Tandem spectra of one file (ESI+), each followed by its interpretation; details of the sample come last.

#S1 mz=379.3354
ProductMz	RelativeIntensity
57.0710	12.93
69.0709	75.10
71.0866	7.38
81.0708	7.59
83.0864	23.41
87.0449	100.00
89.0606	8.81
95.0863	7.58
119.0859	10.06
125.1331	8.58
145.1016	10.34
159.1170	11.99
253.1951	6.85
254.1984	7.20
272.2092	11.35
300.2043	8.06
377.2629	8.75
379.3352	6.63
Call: Fragments with one fitting formula: 159.1170 C12H15+, 145.1016 C11H13+, 125.1331 C9H17+, 119.0859 C9H11+, 95.0863 C7H11+, 89.0606 C4H9O2+, 87.0449 C4H7O2+, 83.0864 C6H11+, 81.0708 C6H9+. Eluted at 15.1 min.

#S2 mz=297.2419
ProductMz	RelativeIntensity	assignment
67.0553	19.62	C5H7+
69.0709	42.92	C5H9+
81.0708	33.62	C6H9+
83.0864	27.69	C6H11+
93.0707	20.84	C7H9+
95.0863	35.11	C7H11+
107.0861	21.80	C8H11+ (loss of C10H22O3)
109.1017	28.98	C8H13+ (loss of C10H20O3)
121.1016	24.63	C9H13+ (loss of C9H20O3)
123.1174	14.01	C9H15+ (loss of C9H18O3)
135.1172	34.23	C10H15+ (loss of C8H18O3)
149.1325	11.19	C11H17+ (loss of C7H16O3)
153.1275	100.00	C10H17O+ (loss of C8H16O2)
154.1308	11.83
233.2260	12.63	C17H29+ (loss of CH2O2 + H2O)
251.2366	16.52	C17H31O+ (loss of CH2O2)
261.2214	14.49	C18H29O+ (loss of 2 H2O)
279.2320	24.87	C18H31O2+ (loss of H2O)
Call: Likely the lipid FA 18:2;O (C18H32O3, [M+H]+). Confidence 0.88. Eluted at 15.2 min.

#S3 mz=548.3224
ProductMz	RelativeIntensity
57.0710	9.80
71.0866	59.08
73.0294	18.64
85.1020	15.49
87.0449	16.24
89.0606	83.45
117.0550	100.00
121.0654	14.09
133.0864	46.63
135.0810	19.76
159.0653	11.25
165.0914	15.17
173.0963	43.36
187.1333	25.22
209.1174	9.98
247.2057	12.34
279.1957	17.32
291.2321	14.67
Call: Fragments with one fitting formula: 135.0810 C9H11O+, 133.0864 C6H13O3+, 121.0654 C8H9O+, 117.0550 C5H9O3+, 89.0606 C4H9O2+, 87.0449 C4H7O2+, 85.1020 C6H13+, 73.0294 C3H5O2+. Eluted at 15.2 min.

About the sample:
Source: Fusarium fujikuroi
MS platform: Q Exactive
Study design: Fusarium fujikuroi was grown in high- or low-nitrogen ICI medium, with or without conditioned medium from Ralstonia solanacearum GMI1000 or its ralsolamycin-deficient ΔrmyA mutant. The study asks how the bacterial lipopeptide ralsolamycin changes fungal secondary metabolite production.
Material: culture extract
Treatment: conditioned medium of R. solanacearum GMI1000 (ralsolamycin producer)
Medium: low-nitrogen ICI medium (6 mM NH4NO3)
Project: Fusarium
Keywords: Co-Culture 10% ICI 100% ICI
